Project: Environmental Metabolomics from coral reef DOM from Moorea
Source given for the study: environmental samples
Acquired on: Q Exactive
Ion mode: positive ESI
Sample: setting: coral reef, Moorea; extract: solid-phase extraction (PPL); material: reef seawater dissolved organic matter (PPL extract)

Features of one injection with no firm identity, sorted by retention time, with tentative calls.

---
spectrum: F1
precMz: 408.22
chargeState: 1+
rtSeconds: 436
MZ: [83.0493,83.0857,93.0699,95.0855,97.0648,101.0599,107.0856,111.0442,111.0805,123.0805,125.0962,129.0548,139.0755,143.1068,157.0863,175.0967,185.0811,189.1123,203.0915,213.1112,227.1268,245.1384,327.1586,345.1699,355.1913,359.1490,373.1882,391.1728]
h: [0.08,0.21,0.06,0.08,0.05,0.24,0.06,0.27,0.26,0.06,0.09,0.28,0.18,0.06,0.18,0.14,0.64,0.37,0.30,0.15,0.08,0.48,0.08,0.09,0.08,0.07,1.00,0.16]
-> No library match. No formula scored well. Small ions: 157.0863 C8H13O3+, 143.1068 C8H15O2+, 139.0755 C8H11O2+, 129.0548 C6H9O3+, 125.0962 C8H13O+, 123.0805 C8H11O+, 111.0805 C7H11O+, 111.0442 C6H7O2+, 107.0856 C8H11+, 101.0599 C5H9O2+, 97.0648 C6H9O+, 95.0855 C7H11+, 93.0699 C7H9+, 83.0857 C6H11+, 83.0493 C5H7O+.

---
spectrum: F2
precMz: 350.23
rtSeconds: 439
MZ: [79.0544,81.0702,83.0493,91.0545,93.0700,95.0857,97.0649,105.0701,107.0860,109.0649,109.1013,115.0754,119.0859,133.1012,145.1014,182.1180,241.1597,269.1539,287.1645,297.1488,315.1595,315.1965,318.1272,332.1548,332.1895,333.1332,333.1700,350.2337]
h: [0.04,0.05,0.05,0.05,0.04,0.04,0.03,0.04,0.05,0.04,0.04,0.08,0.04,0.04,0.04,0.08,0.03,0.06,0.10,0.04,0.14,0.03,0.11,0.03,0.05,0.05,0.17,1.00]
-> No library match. No formula scored well. Small ions: 145.1014 C11H13+, 133.1012 C10H13+, 119.0859 C9H11+, 115.0754 C6H11O2+, 109.1013 C8H13+, 109.0649 C7H9O+, 107.0860 C8H11+, 105.0701 C8H9+, 97.0649 C6H9O+, 95.0857 C7H11+, 93.0700 C7H9+, 91.0545 C7H7+, 83.0493 C5H7O+, 81.0702 C6H9+, 79.0544 C6H7+. Commonly read as 91.0545 (benzyl or tropylium), though other structures fit.

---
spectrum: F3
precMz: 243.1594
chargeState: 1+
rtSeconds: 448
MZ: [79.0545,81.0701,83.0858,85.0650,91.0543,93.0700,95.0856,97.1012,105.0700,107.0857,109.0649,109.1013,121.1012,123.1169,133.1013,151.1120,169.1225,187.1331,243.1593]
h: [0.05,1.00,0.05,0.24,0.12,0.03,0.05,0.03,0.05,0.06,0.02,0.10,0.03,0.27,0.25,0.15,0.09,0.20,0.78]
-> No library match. No formula scored well. Small ions: 169.1225 C10H17O2+, 151.1120 C10H15O+, 123.1169 C9H15+, 109.1013 C8H13+, 107.0857 C8H11+, 95.0856 C7H11+, 85.0650 C5H9O+, 81.0701 C6H9+.

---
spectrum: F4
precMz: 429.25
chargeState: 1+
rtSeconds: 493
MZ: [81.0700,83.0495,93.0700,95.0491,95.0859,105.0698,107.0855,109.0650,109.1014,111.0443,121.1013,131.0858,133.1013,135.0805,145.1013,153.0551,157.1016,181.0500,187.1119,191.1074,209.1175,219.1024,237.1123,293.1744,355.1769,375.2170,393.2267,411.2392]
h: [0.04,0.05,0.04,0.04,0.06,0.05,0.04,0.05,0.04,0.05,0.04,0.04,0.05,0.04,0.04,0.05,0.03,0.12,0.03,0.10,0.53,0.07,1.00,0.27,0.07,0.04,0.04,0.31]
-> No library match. No formula scored well. Small ions: 153.0551 C8H9O3+, 95.0859 C7H11+, 83.0495 C5H7O+.

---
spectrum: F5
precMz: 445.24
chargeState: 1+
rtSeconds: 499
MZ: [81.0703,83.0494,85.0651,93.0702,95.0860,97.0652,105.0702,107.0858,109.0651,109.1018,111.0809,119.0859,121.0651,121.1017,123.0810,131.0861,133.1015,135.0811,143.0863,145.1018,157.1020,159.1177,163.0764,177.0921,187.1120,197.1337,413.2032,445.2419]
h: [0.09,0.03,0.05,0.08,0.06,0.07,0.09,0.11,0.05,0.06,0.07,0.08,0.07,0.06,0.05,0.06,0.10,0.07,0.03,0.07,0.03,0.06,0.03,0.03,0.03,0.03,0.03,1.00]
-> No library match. No formula scored well. Small ions: 145.1018 C11H13+, 135.0811 C9H11O+, 133.1015 C10H13+, 131.0861 C10H11+, 123.0810 C8H11O+, 121.1017 C9H13+, 121.0651 C8H9O+, 119.0859 C9H11+, 111.0809 C7H11O+, 109.1018 C8H13+, 109.0651 C7H9O+, 107.0858 C8H11+, 105.0702 C8H9+, 97.0652 C6H9O+, 95.0860 C7H11+, 93.0702 C7H9+, 85.0651 C5H9O+, 83.0494 C5H7O+, 81.0703 C6H9+.

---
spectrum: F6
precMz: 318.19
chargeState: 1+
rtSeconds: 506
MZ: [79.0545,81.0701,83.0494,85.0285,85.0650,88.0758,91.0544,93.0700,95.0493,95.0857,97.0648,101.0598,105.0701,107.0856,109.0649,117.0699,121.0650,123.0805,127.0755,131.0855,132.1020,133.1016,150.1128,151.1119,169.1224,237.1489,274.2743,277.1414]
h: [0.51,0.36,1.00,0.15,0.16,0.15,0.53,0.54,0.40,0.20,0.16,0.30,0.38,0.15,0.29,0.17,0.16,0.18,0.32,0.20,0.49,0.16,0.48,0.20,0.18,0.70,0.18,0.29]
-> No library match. No formula scored well. Small ions: 169.1224 C10H17O2+, 151.1119 C10H15O+, 150.1128 C6H16NO3+, 133.1016 C10H13+, 132.1020 C6H14NO2+, 131.0855 C10H11+, 127.0755 C7H11O2+, 123.0805 C8H11O+, 121.0650 C8H9O+, 117.0699 C9H9+, 109.0649 C7H9O+, 107.0856 C8H11+, 105.0701 C8H9+, 101.0598 C5H9O2+, 97.0648 C6H9O+, 95.0857 C7H11+, 95.0493 C6H7O+, 93.0700 C7H9+, 91.0544 C7H7+, 88.0758 C4H10NO+, 85.0650 C5H9O+, 85.0285 C4H5O2+, 83.0494 C5H7O+, 81.0701 C6H9+, 79.0545 C6H7+. Commonly read as 91.0544 (benzyl or tropylium), though other structures fit.

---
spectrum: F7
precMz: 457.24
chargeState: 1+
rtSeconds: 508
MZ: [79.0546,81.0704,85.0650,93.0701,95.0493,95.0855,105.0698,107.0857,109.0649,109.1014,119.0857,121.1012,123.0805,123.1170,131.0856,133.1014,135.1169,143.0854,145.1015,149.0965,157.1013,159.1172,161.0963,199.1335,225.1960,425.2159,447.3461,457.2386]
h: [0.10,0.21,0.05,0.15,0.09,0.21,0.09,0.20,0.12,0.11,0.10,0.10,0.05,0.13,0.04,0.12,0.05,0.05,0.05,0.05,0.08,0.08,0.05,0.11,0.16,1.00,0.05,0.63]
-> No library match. No formula scored well. Small ions: 159.1172 C12H15+, 157.1013 C12H13+, 149.0965 C10H13O+, 145.1015 C11H13+, 135.1169 C10H15+, 133.1014 C10H13+, 123.1170 C9H15+, 123.0805 C8H11O+, 121.1012 C9H13+, 119.0857 C9H11+, 109.1014 C8H13+, 109.0649 C7H9O+, 107.0857 C8H11+, 105.0698 C8H9+, 95.0855 C7H11+, 95.0493 C6H7O+, 93.0701 C7H9+, 81.0704 C6H9+, 79.0546 C6H7+.

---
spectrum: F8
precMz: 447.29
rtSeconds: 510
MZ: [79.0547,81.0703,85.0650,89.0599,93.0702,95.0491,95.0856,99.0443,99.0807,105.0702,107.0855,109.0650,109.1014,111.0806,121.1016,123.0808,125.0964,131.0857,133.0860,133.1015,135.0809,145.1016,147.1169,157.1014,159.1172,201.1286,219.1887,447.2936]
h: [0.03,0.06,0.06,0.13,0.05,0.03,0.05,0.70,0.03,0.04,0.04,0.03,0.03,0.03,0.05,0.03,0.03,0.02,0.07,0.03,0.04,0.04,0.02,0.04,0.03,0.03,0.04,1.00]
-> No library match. No formula scored well. Small ions: 157.1014 C12H13+, 145.1016 C11H13+, 135.0809 C9H11O+, 133.0860 C6H13O3+, 121.1016 C9H13+, 107.0855 C8H11+, 105.0702 C8H9+, 99.0443 C5H7O2+, 95.0856 C7H11+, 93.0702 C7H9+, 89.0599 C4H9O2+, 85.0650 C5H9O+, 81.0703 C6H9+. Commonly read as 89.0599 (polyethylene glycol unit), though other structures fit.

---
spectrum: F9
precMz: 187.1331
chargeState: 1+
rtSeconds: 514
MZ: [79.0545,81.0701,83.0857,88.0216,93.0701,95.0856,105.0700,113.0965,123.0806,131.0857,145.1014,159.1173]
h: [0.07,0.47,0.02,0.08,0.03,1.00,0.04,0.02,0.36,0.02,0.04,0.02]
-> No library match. No formula scored well. Small ions: 95.0856 C7H11+, 81.0701 C6H9+.

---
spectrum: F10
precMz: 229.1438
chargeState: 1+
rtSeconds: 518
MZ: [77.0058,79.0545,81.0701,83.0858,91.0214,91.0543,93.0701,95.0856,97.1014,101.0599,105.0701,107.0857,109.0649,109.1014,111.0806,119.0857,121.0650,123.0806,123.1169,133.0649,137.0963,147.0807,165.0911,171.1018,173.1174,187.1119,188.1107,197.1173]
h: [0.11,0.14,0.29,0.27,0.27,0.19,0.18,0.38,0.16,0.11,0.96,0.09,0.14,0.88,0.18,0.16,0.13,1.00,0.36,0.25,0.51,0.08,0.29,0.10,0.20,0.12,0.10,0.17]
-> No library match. No formula scored well. Small ions: 173.1174 C9H17O3+, 171.1018 C9H15O3+, 137.0963 C9H13O+, 123.1169 C9H15+, 123.0806 C8H11O+, 111.0806 C7H11O+, 109.1014 C8H13+, 109.0649 C7H9O+, 107.0857 C8H11+, 101.0599 C5H9O2+, 97.1014 C7H13+, 95.0856 C7H11+, 93.0701 C7H9+, 83.0858 C6H11+, 81.0701 C6H9+, 79.0545 C6H7+.

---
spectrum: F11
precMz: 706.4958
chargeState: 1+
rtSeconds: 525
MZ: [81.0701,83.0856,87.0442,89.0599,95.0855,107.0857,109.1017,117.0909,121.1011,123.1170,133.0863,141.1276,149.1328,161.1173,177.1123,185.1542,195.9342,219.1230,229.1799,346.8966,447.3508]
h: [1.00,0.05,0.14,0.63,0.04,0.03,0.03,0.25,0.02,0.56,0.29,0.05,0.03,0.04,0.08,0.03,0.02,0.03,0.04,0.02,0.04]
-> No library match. No formula scored well. Small ions: 133.0863 C6H13O3+, 123.1170 C9H15+, 117.0909 C6H13O2+, 89.0599 C4H9O2+, 87.0442 C4H7O2+, 83.0856 C6H11+, 81.0701 C6H9+. Commonly read as 133.0863 (polyethylene glycol unit), 89.0599 (polyethylene glycol unit), though other structures fit.

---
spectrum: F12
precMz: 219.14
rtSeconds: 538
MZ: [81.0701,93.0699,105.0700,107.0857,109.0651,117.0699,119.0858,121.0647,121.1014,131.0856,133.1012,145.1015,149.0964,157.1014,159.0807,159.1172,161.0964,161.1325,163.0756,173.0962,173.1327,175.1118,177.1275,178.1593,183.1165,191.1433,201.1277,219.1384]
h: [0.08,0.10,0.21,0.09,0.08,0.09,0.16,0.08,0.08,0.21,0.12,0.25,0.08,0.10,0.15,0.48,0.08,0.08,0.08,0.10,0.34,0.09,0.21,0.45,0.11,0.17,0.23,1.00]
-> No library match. No formula scored well. Small ions: 173.1327 C13H17+, 161.1325 C12H17+, 159.1172 C12H15+, 157.1014 C12H13+, 149.0964 C10H13O+, 145.1015 C11H13+, 133.1012 C10H13+, 131.0856 C10H11+, 121.1014 C9H13+, 119.0858 C9H11+, 109.0651 C7H9O+, 107.0857 C8H11+, 105.0700 C8H9+, 81.0701 C6H9+.

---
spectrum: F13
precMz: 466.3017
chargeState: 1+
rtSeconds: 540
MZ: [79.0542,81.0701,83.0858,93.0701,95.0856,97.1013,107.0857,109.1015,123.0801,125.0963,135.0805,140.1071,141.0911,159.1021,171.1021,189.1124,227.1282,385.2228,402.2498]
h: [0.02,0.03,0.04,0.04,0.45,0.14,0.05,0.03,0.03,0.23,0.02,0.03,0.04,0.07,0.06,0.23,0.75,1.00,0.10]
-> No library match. No formula scored well. Small ions: 171.1021 C9H15O3+, 159.1021 C8H15O3+, 125.0963 C8H13O+, 107.0857 C8H11+, 97.1013 C7H13+, 95.0856 C7H11+.

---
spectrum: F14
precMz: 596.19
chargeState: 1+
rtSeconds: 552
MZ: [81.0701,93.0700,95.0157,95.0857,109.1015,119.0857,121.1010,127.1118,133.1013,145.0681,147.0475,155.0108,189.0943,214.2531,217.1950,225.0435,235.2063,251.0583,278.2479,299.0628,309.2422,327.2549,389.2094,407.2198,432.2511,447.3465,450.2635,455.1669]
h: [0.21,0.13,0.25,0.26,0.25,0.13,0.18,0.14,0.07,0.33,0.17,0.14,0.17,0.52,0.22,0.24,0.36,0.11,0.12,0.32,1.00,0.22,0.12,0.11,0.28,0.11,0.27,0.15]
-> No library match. No formula scored well. Small ions: 133.1013 C10H13+, 127.1118 C8H15O+, 121.1010 C9H13+, 119.0857 C9H11+, 109.1015 C8H13+, 95.0857 C7H11+, 93.0700 C7H9+, 81.0701 C6H9+.

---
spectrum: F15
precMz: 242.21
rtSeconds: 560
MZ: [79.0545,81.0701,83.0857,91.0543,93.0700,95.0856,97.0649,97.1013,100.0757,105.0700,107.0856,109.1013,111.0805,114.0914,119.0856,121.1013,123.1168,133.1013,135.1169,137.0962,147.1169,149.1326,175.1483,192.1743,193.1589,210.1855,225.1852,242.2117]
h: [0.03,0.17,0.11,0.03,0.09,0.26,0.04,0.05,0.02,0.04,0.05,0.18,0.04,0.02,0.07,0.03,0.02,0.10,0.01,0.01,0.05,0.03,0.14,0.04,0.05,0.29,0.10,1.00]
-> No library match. No formula scored well. Small ions: 123.1168 C9H15+, 114.0914 C6H12NO+, 111.0805 C7H11O+, 109.1013 C8H13+, 100.0757 C5H10NO+, 97.1013 C7H13+, 97.0649 C6H9O+, 95.0856 C7H11+, 83.0857 C6H11+, 81.0701 C6H9+.

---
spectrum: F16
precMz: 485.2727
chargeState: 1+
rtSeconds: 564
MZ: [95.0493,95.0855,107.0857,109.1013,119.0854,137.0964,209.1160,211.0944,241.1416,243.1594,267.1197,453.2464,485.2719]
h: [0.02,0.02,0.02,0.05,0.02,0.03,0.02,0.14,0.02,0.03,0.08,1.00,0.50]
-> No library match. No formula scored well.

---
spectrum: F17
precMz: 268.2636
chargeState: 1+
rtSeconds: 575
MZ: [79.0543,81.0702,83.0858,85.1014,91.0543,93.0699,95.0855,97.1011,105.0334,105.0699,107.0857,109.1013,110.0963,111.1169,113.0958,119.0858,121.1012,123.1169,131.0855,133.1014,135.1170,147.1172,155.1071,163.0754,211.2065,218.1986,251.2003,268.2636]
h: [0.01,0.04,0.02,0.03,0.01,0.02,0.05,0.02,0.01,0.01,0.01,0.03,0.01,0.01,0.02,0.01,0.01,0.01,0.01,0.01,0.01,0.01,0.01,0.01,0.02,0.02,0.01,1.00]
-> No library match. No formula scored well. Small ions: 123.1169 C9H15+, 113.0958 C7H13O+, 111.1169 C8H15+, 110.0963 C7H12N+, 109.1013 C8H13+, 97.1011 C7H13+, 95.0855 C7H11+, 85.1014 C6H13+, 83.0858 C6H11+, 81.0702 C6H9+.

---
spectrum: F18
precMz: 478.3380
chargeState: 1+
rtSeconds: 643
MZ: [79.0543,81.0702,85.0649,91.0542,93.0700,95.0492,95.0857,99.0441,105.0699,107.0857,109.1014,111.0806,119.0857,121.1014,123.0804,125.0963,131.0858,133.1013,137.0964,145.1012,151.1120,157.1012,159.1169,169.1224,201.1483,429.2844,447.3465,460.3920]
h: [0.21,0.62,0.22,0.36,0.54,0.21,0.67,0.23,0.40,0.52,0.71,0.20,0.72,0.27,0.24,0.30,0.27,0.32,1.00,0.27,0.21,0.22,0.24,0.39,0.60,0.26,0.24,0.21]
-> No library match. No formula scored well. Small ions: 169.1224 C10H17O2+, 159.1169 C12H15+, 157.1012 C12H13+, 151.1120 C10H15O+, 145.1012 C11H13+, 137.0964 C9H13O+, 133.1013 C10H13+, 131.0858 C10H11+, 125.0963 C8H13O+, 123.0804 C8H11O+, 121.1014 C9H13+, 119.0857 C9H11+, 111.0806 C7H11O+, 109.1014 C8H13+, 107.0857 C8H11+, 105.0699 C8H9+, 99.0441 C5H7O2+, 95.0857 C7H11+, 95.0492 C6H7O+, 93.0700 C7H9+, 91.0542 C7H7+, 85.0649 C5H9O+, 81.0702 C6H9+, 79.0543 C6H7+. Commonly read as 91.0542 (benzyl or tropylium), though other structures fit.

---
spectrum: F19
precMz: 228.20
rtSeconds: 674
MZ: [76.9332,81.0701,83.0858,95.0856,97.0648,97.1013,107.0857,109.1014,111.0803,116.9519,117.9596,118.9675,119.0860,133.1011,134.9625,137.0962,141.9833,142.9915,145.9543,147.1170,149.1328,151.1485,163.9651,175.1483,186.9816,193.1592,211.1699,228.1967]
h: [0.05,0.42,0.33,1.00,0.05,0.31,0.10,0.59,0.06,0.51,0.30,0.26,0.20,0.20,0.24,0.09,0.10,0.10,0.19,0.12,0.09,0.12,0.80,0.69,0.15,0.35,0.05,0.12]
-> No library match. No formula scored well.
